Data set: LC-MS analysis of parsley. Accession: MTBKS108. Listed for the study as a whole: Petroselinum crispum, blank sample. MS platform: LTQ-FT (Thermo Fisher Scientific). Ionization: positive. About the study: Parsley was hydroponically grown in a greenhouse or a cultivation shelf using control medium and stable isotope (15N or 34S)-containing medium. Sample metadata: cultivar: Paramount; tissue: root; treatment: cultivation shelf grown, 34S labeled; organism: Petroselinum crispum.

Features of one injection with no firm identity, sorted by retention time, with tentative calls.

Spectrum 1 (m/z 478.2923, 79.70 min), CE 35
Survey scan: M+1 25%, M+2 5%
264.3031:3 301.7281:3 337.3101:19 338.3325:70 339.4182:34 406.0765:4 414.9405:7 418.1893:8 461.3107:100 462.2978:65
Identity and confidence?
Ion formula probably C23H45NO7P+. This scan alone may not settle the call. Much of the strong signal is not assigned to this ion.

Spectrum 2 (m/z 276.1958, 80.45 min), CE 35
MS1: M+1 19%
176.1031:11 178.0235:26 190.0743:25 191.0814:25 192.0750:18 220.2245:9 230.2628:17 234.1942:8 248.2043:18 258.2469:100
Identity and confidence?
Ion formula probably C17H26NO2+. Much of the strong signal is not assigned to this ion.

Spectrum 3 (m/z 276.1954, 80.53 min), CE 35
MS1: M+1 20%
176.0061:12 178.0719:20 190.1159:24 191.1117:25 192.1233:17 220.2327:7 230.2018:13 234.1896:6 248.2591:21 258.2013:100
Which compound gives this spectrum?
Ion formula probably C17H26NO2+. Much of the strong signal is not assigned to this ion.

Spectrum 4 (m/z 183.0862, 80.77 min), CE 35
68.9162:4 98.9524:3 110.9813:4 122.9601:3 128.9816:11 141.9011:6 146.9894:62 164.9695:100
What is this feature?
Ion formula probably C6H15O6+. Much of the strong signal is not assigned to this ion.

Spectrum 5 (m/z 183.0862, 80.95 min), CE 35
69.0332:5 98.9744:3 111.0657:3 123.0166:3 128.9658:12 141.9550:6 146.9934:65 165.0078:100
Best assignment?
Ion formula probably C6H15O6+. This scan alone may not settle the call. Much of the strong signal is not assigned to this ion.

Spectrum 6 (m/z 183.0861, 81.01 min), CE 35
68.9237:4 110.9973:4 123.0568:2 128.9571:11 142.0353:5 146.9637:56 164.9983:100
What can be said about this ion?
Ion formula probably C6H15O6+. Much of the strong signal is not assigned to this ion.

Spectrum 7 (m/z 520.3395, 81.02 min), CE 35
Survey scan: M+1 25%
184.0510:100[C12H8O2+•] 501.8581:5 502.4661:65
Identity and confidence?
Tentatively the lipid LPC 18:2 (C26H51NO7P, [M]+). This scan alone may not settle the call.

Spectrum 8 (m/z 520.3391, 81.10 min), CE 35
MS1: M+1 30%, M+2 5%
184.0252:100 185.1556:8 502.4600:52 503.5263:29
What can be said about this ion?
Ion formula probably C26H51NO7P+. This scan alone may not settle the call.

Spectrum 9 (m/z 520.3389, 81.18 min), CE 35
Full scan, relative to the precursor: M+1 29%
184.0008:100[C3H7NO6P+] 185.0872:7 502.4293:60 503.4455:24
Annotation?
Ion formula probably C26H51NO7P+.

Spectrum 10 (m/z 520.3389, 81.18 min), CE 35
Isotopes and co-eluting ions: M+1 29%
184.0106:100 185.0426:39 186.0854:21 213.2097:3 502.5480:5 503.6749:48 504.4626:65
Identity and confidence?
Ion formula probably C26H51NO7P+. This scan alone may not settle the call. Much of the strong signal is not assigned to this ion.

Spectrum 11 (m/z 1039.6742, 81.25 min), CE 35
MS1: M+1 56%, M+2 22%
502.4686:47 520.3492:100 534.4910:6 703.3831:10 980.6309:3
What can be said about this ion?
Ion formula probably C52H101N2O14P2+. This ion alone may not settle the call. Much of the strong signal is not assigned to this ion.

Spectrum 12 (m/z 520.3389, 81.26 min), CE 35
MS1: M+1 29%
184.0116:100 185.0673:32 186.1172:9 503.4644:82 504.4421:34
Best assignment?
Ion formula probably C26H51NO7P+. This scan alone may not settle the call.

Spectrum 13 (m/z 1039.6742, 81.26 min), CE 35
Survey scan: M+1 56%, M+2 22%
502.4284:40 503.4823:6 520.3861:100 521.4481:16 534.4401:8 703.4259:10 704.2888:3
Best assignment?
Ion formula probably C52H101N2O14P2+. This ion alone may not settle the call. Much of the strong signal is not assigned to this ion.

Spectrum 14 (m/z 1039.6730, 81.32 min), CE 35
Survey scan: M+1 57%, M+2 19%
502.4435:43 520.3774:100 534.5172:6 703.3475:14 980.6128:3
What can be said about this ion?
Ion formula probably C52H101N2O14P2+. This ion alone may not settle the call. Much of the strong signal is not assigned to this ion.

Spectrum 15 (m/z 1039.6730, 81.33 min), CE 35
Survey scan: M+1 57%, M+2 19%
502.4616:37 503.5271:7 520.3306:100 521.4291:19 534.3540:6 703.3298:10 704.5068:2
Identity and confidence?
Ion formula probably C52H101N2O14P2+. This ion alone may not settle the call. Much of the strong signal is not assigned to this ion.

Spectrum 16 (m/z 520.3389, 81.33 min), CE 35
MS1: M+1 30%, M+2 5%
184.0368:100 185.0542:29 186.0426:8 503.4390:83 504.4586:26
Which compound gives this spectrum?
Ion formula probably C26H51NO7P+. This scan alone may not settle the call.

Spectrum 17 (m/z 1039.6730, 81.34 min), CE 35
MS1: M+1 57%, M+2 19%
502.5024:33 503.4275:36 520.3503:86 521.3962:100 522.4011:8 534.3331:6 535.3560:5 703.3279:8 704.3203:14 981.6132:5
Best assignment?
Ion formula probably C52H101N2O14P2+. This ion alone may not settle the call. Much of the strong signal is not assigned to this ion.

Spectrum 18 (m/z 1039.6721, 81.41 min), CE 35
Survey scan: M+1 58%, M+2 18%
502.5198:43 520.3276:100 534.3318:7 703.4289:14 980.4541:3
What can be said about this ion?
Ion formula probably C52H101N2O14P2+. This ion alone may not settle the call. Much of the strong signal is not assigned to this ion.

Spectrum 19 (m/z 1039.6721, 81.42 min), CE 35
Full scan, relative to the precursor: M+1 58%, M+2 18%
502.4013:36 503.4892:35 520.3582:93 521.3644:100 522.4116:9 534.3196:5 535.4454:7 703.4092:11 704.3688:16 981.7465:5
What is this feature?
Ion formula probably C52H101N2O14P2+. This ion alone may not settle the call. Much of the strong signal is not assigned to this ion.

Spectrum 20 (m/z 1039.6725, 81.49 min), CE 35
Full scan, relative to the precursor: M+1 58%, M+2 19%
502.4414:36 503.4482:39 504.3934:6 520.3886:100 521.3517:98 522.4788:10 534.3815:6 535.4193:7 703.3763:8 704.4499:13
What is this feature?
Ion formula probably C52H101N2O14P2+. This ion alone may not settle the call. Much of the strong signal is not assigned to this ion.

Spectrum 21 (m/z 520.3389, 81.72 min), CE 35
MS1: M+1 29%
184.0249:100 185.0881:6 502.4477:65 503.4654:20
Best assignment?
Ion formula probably C26H51NO7P+. This scan alone may not settle the call.

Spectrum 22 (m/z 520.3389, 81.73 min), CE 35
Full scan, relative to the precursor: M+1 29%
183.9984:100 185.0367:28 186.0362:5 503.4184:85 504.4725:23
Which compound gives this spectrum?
Ion formula probably C26H51NO7P+. This scan alone may not settle the call.

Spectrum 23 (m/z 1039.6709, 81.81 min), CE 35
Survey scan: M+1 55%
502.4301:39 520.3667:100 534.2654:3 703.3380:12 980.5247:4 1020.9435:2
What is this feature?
Ion formula probably C52H101N2O14P2+. This ion alone may not settle the call. Much of the strong signal is not assigned to this ion.

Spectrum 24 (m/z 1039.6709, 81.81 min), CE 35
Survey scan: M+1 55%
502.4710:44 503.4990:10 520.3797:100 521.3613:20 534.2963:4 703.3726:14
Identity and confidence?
Ion formula probably C52H101N2O14P2+. This ion alone may not settle the call. Much of the strong signal is not assigned to this ion.

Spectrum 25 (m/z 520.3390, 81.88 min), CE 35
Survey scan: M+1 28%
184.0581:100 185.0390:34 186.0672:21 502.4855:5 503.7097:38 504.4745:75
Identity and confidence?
Ion formula probably C26H51NO7P+. This scan alone may not settle the call.

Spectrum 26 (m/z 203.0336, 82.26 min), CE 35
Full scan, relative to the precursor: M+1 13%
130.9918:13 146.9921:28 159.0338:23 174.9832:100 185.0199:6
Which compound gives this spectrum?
Likely inorganic or metal-containing ion. This scan alone may not settle the call.

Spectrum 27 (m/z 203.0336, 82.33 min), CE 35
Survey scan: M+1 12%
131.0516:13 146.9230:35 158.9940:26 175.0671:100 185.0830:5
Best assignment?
Ion formula probably C11H7O4+. This scan alone may not settle the call. Much of the strong signal is not assigned to this ion.

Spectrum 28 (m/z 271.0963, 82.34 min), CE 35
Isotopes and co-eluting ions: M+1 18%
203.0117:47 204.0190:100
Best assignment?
Ion formula probably C16H15O4+. This scan alone may not settle the call.

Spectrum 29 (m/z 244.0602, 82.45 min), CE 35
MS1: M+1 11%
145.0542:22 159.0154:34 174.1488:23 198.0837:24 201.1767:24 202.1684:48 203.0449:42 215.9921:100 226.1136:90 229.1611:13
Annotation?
Ion formula probably C13H10NO4+. This ion alone may not settle the call. Much of the strong signal is not assigned to this ion.

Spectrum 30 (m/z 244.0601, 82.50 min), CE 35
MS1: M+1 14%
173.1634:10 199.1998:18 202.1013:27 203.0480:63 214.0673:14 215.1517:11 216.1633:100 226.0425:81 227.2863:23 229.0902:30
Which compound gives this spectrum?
Ion formula probably C13H10NO4+. This ion alone may not settle the call. Much of the strong signal is not assigned to this ion.
